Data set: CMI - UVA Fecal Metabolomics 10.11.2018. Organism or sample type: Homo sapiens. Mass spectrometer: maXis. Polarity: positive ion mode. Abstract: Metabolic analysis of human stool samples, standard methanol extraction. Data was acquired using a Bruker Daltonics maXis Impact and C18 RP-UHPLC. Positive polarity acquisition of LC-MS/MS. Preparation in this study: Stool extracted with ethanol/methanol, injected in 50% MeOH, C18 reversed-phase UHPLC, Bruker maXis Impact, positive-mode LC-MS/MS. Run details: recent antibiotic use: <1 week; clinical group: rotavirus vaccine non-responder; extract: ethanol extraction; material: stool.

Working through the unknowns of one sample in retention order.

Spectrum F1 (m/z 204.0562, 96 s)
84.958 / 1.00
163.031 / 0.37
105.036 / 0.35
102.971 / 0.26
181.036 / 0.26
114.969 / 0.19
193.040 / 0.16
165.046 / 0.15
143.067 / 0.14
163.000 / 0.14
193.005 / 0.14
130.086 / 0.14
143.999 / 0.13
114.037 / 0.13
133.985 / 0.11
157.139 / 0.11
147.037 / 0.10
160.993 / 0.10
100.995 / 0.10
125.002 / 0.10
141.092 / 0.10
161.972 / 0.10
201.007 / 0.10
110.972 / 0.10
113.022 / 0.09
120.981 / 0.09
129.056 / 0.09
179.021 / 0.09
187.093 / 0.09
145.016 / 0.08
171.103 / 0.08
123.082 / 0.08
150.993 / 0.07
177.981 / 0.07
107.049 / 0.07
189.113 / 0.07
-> Small ions: 141.092 C8H13O2+, 129.056 C6H9O3+.

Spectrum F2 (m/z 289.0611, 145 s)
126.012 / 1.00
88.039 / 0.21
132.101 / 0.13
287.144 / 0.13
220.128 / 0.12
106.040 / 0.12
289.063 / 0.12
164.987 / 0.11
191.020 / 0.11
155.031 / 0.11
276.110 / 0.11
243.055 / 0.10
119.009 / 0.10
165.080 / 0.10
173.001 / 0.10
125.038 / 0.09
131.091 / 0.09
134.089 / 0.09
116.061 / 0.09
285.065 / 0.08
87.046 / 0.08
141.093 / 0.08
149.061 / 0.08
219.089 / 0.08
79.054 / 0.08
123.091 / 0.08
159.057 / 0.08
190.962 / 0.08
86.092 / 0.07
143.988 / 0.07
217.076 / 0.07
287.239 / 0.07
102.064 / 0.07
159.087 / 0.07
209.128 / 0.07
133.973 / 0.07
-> Neutral losses: CH2O2 to 243.055. Small ions: 106.040 C5H4N3+, 88.039 C3H6NO2+. Formula candidates: C9H13N4O5S+ (score 0.10, explains 48%).

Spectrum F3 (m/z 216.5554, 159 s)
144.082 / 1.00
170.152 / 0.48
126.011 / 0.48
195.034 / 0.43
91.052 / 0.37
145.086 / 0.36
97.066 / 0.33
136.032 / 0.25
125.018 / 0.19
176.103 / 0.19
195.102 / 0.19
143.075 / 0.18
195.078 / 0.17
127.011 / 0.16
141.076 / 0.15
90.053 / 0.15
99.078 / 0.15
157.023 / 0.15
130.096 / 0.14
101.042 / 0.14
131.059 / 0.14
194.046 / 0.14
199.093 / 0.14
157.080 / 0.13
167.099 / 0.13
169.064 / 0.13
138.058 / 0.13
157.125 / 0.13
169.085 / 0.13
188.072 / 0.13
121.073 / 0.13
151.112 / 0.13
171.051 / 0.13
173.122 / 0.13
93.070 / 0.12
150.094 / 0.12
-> Not annotated.
